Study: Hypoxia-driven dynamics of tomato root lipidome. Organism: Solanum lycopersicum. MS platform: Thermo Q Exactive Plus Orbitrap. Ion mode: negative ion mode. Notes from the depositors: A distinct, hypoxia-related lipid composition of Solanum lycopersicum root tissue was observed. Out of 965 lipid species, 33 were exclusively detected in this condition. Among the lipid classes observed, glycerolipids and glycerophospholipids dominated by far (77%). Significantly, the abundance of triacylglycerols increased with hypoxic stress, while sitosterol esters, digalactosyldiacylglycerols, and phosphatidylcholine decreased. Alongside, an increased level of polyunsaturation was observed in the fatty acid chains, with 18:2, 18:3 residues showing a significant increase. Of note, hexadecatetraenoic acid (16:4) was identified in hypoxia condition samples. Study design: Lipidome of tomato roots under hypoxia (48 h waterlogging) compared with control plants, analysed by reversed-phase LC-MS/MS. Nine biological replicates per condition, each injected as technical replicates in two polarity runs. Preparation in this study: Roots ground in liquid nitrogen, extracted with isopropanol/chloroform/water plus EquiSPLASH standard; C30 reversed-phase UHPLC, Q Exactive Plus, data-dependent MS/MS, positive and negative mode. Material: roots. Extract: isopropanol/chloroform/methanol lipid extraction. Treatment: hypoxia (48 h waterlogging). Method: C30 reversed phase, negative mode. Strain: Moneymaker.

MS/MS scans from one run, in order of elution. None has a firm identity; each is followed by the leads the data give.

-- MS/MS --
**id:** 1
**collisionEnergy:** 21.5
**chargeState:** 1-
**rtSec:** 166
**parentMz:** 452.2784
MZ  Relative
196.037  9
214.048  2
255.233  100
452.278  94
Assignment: Probably LPE 16:0, C21H44NO7P, as [M-H]-. (p = 0.78).
Assigned peaks: m/z 196.037 C5H11NO5P- | m/z 255.233 C16H31O2- | m/z 452.278 precursor

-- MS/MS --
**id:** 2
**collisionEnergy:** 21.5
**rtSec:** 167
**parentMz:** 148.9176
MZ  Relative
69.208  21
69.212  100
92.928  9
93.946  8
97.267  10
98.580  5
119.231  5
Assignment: Likely inorganic or metal-containing ion. This scan alone may not settle the call. (p = 0.78)

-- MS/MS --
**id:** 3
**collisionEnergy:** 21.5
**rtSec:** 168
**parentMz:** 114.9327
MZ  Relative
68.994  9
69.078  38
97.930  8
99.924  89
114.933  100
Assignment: Likely inorganic or metal-containing ion. This scan alone may not settle the call. (p = 0.78)

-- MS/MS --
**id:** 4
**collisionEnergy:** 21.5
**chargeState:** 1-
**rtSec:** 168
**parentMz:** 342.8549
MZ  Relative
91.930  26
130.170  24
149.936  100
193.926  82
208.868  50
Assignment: Likely inorganic or metal-containing ion. This scan alone may not settle the call. (p = 0.78)

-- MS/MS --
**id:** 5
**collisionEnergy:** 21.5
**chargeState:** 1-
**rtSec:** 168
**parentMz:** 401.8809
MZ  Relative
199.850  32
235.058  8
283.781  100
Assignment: Likely inorganic or metal-containing ion. This scan alone may not settle the call. (p = 0.78)

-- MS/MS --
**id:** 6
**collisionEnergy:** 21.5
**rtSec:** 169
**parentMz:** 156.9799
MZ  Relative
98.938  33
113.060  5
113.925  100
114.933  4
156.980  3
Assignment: Likely inorganic or metal-containing ion. (p = 0.80)

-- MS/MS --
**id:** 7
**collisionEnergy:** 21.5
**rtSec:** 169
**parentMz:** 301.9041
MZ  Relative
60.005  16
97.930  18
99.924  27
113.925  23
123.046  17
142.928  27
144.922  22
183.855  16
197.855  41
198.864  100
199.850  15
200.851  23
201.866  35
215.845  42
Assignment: Likely inorganic or metal-containing ion. (p = 0.80)

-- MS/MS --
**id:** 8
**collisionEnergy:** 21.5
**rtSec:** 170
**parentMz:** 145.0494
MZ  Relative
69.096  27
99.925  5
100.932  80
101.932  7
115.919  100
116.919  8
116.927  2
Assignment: Likely inorganic or metal-containing ion. (p = 0.80) The spectrum may be mixed.

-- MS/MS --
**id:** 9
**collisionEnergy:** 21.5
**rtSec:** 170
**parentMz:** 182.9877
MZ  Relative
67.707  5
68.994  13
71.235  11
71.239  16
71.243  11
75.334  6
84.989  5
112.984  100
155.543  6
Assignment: Likely inorganic or metal-containing ion. This scan alone may not settle the call. (p = 0.78)

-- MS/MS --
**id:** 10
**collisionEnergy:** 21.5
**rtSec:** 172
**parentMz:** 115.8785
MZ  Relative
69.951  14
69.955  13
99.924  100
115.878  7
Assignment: Likely inorganic or metal-containing ion. This scan alone may not settle the call. (p = 0.78) The spectrum may be mixed.

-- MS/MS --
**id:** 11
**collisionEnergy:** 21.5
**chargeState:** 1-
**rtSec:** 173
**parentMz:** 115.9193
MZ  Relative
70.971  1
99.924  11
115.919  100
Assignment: Likely inorganic or metal-containing ion. This scan alone may not settle the call. (p = 0.78)

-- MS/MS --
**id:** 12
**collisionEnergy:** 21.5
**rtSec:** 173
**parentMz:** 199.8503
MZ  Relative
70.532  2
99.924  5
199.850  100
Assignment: Likely inorganic or metal-containing ion. This scan alone may not settle the call. (p = 0.78)

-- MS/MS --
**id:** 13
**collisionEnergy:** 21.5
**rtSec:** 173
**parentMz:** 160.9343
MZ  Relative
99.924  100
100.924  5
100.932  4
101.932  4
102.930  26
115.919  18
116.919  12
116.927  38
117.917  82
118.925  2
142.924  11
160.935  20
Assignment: Likely inorganic or metal-containing ion. (p = 0.80) The spectrum may be mixed.

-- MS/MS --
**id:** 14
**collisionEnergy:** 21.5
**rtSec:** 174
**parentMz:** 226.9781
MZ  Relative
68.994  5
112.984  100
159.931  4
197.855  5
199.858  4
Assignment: Likely inorganic or metal-containing ion. This scan alone may not settle the call. (p = 0.78)

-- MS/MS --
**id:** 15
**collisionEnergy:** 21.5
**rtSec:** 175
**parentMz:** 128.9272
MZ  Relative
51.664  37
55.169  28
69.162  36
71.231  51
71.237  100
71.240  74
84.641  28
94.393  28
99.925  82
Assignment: Likely inorganic or metal-containing ion. This scan alone may not settle the call. (p = 0.78) The spectrum may be mixed.
